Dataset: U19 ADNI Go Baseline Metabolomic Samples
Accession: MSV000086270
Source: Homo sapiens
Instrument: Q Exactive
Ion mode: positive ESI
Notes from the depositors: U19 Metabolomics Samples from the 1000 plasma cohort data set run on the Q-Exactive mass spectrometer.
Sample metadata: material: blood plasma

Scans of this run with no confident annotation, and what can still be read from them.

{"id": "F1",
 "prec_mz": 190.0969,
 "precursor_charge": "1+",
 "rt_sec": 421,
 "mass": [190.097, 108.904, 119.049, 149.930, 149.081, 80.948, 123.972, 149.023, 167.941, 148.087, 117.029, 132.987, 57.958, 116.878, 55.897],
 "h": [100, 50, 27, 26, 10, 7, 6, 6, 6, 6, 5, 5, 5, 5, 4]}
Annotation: Likely inorganic or metal-containing ion. A better scan would help confirm this.

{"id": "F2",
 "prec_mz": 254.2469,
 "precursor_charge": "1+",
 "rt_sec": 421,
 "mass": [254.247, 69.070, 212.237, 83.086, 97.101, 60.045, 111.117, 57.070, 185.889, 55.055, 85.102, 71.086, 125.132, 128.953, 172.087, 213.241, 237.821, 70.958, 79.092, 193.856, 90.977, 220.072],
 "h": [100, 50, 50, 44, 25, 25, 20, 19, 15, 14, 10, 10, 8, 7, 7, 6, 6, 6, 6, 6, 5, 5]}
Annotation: Likely formula C16H31NO ([M+H]+, ion C16H32NO+).
Fragment ions: 55.055 C4H7+; 57.070 C4H9+; 60.045 C2H6NO+; 69.070 C5H9+; 71.086 C5H11+; 83.086 C6H11+; 85.102 C6H13+; 97.101 C7H13+; 111.117 C8H15+; 125.132 C9H17+; 212.237 C14H30N+; 254.247 precursor

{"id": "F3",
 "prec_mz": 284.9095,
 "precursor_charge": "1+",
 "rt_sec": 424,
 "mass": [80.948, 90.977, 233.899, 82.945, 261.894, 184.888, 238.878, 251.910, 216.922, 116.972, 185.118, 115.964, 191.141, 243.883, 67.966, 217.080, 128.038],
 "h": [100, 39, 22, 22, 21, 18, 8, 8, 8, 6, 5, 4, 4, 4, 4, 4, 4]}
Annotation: Likely inorganic or metal-containing ion.

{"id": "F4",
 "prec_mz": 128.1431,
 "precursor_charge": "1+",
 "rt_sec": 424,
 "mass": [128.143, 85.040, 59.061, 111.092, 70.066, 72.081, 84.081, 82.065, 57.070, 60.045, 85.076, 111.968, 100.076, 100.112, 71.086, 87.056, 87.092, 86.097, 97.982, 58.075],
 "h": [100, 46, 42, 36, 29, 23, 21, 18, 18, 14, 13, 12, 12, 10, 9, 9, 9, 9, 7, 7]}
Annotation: Likely formula C8H17N ([M+H]+, ion C8H18N+).

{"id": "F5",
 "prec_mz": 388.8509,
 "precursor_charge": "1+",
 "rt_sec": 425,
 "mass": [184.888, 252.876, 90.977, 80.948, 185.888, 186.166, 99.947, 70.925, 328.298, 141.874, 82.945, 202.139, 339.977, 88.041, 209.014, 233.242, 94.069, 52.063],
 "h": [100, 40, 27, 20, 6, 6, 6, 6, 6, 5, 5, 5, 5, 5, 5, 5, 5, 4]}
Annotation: Likely inorganic or metal-containing ion.

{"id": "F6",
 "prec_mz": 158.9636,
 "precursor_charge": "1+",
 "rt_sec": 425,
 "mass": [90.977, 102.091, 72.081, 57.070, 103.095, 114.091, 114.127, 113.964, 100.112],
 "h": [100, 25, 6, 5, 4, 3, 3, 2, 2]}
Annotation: Likely inorganic or metal-containing ion.

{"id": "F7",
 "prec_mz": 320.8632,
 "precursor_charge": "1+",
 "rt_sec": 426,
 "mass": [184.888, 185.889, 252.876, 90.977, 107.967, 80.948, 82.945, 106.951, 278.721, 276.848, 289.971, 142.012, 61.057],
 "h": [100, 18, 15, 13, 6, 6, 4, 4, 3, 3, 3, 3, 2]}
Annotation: Likely inorganic or metal-containing ion.

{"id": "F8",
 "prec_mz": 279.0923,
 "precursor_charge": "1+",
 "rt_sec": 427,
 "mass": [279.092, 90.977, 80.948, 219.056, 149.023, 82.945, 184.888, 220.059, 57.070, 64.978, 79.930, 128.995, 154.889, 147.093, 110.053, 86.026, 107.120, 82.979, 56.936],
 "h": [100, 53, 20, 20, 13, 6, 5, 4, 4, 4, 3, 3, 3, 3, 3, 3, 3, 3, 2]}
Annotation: The ion is C18H16OP+. A better scan would help confirm this. Some main peaks are unassigned, so the spectrum may be mixed.
